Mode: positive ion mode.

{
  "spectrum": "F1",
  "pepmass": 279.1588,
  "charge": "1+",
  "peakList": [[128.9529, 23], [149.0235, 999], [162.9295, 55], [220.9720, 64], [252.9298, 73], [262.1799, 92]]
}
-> C16H23O4+; most likely C16H22O4 as [M+H]+. No structure assigned. Likely class: Benzene and substituted derivatives. A better scan would help confirm this. Observed at 5.3 min.
Possible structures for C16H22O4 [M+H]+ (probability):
  Dibutyl phthalate, CCCCOC(=O)c1ccccc1C(=O)OCCCC (30%)
  Diisobutyl phthalate, CC(C)COC(=O)c1ccccc1C(=O)OCC(C)C (10%)
  MEHP, CCCCC(CC)COC(=O)c1ccccc1C(=O)O (7%)
  Octyl hydrogen phthalate, CCCCCCCCOC(=O)c1ccccc1C(=O)O (5%)
  something else (48%)
Annotated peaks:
  149.0235: C8H5O3+

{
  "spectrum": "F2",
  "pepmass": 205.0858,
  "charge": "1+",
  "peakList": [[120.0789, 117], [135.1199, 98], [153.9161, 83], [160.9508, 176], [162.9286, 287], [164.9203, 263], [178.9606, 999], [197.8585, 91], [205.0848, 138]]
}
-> Reads as inorganic or metal-containing ion. Observed at 5.6 min.

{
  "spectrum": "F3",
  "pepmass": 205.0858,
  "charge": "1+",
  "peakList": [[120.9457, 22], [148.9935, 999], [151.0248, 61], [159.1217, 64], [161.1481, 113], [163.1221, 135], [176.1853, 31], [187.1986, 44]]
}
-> Ion formula probably C12H13O3+. A better scan would help confirm this. Some main peaks are unassigned, so the spectrum may be mixed. Observed at 5.6 min.

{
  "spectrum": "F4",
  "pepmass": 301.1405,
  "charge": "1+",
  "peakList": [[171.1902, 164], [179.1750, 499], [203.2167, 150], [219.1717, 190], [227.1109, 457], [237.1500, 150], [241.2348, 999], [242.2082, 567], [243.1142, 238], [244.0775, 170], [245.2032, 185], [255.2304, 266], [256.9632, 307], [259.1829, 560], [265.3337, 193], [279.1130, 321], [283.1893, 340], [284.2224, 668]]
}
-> The ion is C16H22NaO4+. Another ion of the same compound would help confirm this. Some main peaks are unassigned, so the spectrum may be mixed. Observed at 5.6 min.

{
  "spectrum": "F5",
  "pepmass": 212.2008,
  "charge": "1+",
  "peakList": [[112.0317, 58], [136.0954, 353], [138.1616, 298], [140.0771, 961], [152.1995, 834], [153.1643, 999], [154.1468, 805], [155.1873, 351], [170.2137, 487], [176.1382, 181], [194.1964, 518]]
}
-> Ion formula probably C13H26NO+. Some main peaks are unassigned, so the spectrum may be mixed. Observed at 5.6 min.

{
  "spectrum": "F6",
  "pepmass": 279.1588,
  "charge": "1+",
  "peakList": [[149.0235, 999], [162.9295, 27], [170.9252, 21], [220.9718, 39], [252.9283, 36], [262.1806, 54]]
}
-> C16H23O4+; most likely C16H22O4 as [M+H]+. No structure assigned. Likely class: Benzene and substituted derivatives. A better scan would help confirm this. Observed at 5.8 min.
Possible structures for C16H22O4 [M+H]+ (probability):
  Diisobutyl phthalate, CC(C)COC(=O)c1ccccc1C(=O)OCC(C)C (24%)
  Octyl hydrogen phthalate, CCCCCCCCOC(=O)c1ccccc1C(=O)O (6%)
  Dibutyl phthalate, CCCCOC(=O)c1ccccc1C(=O)OCCCC (5%)
  something else (65%)
Annotated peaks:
  149.0235: C8H5O3+

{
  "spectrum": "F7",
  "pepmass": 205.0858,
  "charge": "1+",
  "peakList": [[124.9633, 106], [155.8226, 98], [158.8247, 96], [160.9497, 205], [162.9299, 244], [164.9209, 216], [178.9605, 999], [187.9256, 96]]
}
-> Reads as inorganic or metal-containing ion. Observed at 5.8 min.

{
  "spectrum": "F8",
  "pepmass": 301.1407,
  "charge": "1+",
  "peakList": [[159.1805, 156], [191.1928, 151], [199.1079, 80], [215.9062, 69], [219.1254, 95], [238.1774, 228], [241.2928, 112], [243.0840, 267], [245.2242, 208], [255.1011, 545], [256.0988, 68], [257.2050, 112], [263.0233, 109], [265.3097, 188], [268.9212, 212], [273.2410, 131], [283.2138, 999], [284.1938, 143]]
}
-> The ion is C16H22NaO4+. Another ion of the same compound would help confirm this. Some main peaks are unassigned, so the spectrum may be mixed. Observed at 5.8 min.

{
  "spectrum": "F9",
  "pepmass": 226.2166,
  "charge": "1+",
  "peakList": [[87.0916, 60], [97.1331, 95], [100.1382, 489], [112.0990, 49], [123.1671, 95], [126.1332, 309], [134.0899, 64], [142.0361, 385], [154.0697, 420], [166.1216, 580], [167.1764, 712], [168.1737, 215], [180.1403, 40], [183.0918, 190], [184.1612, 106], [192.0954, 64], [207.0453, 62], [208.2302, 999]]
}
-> Unknown. Observed at 5.9 min.

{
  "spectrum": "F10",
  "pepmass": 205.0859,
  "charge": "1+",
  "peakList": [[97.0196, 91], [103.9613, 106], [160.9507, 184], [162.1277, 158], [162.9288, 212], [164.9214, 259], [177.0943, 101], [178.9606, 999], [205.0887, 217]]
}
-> Reads as inorganic or metal-containing ion. Observed at 6.0 min.

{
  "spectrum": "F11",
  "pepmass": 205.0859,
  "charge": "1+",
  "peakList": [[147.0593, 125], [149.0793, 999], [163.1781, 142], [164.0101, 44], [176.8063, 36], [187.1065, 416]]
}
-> Ion formula probably C12H13O3+. A better scan would help confirm this. Some main peaks are unassigned, so the spectrum may be mixed. Observed at 6.0 min.

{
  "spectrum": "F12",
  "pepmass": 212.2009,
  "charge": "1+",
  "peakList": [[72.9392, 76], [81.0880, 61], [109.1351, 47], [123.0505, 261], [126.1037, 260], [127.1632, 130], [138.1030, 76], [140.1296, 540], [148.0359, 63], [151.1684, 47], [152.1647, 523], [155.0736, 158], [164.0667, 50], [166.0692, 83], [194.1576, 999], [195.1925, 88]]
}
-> Ion formula probably C13H26NO+. A better scan would help confirm this. Some main peaks are unassigned, so the spectrum may be mixed. Observed at 6.0 min.

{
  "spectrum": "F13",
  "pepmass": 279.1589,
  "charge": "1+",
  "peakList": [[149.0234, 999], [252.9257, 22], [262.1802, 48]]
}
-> Tentatively Dibutyl phthalate, CCCCOC(=O)c1ccccc1C(=O)OCCCC or a related isomer (C16H22O4, [M+H]+). Observed at 6.2 min.
Possible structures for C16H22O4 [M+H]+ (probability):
  Dibutyl phthalate, CCCCOC(=O)c1ccccc1C(=O)OCCCC (51%)
  Diisobutyl phthalate, CC(C)COC(=O)c1ccccc1C(=O)OCC(C)C (7%)
  MEHP, CCCCC(CC)COC(=O)c1ccccc1C(=O)O (5%)
  something else (37%)
Annotated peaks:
  149.0234: C8H5O3+

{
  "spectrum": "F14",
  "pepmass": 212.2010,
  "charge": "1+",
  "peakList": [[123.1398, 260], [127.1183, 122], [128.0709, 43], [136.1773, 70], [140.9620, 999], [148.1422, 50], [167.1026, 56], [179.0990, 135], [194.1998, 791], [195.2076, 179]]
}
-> Ion formula probably C13H26NO+. Some main peaks are unassigned, so the spectrum may be mixed. Observed at 6.3 min.

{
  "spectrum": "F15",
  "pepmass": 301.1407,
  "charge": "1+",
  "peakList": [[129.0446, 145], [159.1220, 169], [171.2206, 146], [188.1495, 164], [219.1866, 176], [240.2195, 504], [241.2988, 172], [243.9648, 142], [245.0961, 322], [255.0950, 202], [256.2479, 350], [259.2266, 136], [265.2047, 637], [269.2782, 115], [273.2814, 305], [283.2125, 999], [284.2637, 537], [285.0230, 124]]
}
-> The ion is C16H22NaO4+. Another ion of the same compound would help confirm this. Some main peaks are unassigned, so the spectrum may be mixed. Observed at 6.3 min.

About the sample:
Mass spectrometer: LTQ Velos ETD
Method: LC-MS/MS lipidomics, positive mode
Run type: blank
Data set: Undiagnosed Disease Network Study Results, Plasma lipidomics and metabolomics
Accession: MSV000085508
